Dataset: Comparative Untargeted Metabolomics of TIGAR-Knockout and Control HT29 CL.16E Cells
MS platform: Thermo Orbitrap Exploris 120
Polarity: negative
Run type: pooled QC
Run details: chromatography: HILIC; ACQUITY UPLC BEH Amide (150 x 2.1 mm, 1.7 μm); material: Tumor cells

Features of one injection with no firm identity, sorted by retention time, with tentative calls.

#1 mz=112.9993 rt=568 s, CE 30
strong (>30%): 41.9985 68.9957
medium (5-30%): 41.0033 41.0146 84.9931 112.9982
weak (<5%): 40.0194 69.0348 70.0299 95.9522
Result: Likely formula C3H2N2O3 ([M-H]-, ion C3HN2O3-). The spectrum may be mixed.

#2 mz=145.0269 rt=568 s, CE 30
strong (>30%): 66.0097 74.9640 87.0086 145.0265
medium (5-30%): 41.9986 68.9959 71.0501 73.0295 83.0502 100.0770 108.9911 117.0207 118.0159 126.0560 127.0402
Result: Low-mass fragments fit 87.0086 C3H3O3-, 73.0295 C3H5O2-. The spectrum may be mixed.

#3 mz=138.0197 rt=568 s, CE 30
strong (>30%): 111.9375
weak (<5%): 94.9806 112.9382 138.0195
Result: Reads as inorganic or metal-containing ion. Estimated probability 0.80. The spectrum may be mixed.

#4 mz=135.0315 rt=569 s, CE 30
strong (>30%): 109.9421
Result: Tentative composition C5H3N4O-. Some main peaks are unassigned, so the spectrum may be mixed. The spectrum may be mixed.

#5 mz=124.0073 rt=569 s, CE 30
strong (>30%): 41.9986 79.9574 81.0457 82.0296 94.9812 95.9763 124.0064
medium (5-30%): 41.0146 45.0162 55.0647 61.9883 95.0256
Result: Mass differences fit C2H4 to 95.9763. The spectrum may be mixed.

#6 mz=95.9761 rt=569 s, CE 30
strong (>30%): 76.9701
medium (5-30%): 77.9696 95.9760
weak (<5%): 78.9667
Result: Reads as inorganic or metal-containing ion. Estimated probability 0.80. The spectrum may be mixed.

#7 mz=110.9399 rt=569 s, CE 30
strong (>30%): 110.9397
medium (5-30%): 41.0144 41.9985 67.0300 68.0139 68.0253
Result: No annotation.

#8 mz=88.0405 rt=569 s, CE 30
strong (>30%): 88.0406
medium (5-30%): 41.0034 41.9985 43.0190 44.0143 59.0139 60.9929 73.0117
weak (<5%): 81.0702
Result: Mass differences fit CH3NO to 43.0190, C2H6O to 41.9985. Low-mass fragments fit 59.0139 C2H3O2-, 43.0190 C2H3O-, 41.0034 C2HO-. The spectrum may be mixed.

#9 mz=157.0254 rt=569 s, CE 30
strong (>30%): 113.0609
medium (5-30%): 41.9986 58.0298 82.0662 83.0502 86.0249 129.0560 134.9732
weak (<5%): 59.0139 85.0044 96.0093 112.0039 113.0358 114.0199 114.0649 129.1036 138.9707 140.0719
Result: Composition C5H5N2O4-; not identified further. The spectrum may be mixed.

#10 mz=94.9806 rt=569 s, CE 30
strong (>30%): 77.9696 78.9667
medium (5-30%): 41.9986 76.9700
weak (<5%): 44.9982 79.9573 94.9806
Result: Reads as inorganic or metal-containing ion. Estimated probability 0.80.

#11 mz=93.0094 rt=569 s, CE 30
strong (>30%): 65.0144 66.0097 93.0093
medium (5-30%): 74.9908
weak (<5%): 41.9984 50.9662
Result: Likely formula C4H2N2O ([M-H]-, ion C4HN2O-). The spectrum may be mixed.

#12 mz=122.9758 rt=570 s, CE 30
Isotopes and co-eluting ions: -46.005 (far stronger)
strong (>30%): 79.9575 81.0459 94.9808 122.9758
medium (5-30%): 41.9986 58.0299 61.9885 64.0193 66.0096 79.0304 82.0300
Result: Composition C2H3O4S-; not identified further.

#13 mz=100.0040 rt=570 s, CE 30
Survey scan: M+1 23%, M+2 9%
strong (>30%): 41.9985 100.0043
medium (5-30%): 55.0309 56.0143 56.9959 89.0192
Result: Mass differences fit CO2 to 56.0143. Low-mass fragments fit 56.0143 C2H2NO-.

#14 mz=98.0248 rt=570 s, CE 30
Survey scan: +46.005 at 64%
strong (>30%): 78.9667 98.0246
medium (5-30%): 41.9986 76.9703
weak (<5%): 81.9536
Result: Tentative composition C4H4NO2-.

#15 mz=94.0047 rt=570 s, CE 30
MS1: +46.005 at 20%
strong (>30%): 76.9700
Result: Composition C3N3O-; not identified further. This ion alone may not settle the call. Some main peaks are unassigned, so the spectrum may be mixed.

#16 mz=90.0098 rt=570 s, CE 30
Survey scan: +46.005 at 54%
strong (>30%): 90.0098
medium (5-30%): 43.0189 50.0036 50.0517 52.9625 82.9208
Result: Tentative composition C4N3-.

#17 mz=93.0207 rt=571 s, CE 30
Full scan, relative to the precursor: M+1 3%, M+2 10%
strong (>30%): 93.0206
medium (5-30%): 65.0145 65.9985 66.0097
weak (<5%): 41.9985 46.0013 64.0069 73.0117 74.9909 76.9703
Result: Likely formula C3H2N4 ([M-H]-, ion C3HN4-).

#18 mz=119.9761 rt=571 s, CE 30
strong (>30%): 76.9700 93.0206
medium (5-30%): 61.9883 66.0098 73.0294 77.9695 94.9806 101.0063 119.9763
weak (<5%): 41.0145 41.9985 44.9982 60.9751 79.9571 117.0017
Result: Likely formula C2H3NO3S ([M-H]-, ion C2H2NO3S-). Estimated probability 0.88. The spectrum may be mixed.
Annotated peaks: 119.9763 C2H2NO3S- (precursor); 76.9700 CHO2S-; 60.9751 CHOS-
Possible structures for C2H3NO3S [M-H]- (probability): 1,1-dioxothiazetidin-3-one, O=C1CS(=O)(=O)N1 (0.18); N-(oxomethylidene)methanesulfonamide, CS(=O)(=O)N=C=O (0.18); not listed (0.64)

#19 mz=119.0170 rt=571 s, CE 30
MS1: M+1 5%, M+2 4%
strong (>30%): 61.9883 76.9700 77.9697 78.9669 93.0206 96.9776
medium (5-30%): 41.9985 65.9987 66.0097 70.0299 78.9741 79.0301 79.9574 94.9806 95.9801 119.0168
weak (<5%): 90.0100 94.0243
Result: Mass differences fit C3H6 to 76.9700.

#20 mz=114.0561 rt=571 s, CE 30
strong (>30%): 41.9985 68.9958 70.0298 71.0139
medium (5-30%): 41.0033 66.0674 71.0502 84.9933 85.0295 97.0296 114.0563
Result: Composition C5H8NO2-; not identified further. Estimated probability 1.00. The spectrum may be mixed.
Annotated peaks: 114.0563 C5H8NO2- (precursor); 97.0296 C5H5O2-; 85.0295 C4H5O2-; 71.0502 C4H7O-; 71.0139 C3H3O2-; 70.0298 C3H4NO-; 41.9985 CNO-; 41.0033 C2HO-

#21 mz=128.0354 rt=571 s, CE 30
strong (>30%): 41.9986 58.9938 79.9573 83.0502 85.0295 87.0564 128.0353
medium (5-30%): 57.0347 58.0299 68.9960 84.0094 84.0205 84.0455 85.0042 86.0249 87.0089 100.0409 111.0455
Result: Composition C5H6NO3-; not identified further. The spectrum may be mixed.

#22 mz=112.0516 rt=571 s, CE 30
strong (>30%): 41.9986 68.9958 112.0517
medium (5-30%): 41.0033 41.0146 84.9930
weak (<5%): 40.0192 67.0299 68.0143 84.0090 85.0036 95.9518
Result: Likely formula C4H7N3O ([M-H]-, ion C4H6N3O-). The spectrum may be mixed.

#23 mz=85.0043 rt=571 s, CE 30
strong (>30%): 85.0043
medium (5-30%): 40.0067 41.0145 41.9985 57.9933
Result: Tentative composition C2HN2O2-. Estimated probability 0.62. The spectrum may be mixed.
Annotated peaks: 85.0043 C2HN2O2- (precursor); 57.9933 CNO2-; 41.9985 CNO-

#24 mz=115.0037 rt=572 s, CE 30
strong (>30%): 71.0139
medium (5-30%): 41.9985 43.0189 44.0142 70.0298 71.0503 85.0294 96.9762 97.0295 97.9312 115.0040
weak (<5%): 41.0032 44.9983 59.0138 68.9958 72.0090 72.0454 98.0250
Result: Composition C4H3O4-; not identified further. The spectrum may be mixed.

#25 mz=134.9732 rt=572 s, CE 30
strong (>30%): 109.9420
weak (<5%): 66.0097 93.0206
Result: Reads as inorganic or metal-containing ion. Estimated probability 0.80. The spectrum may be mixed.
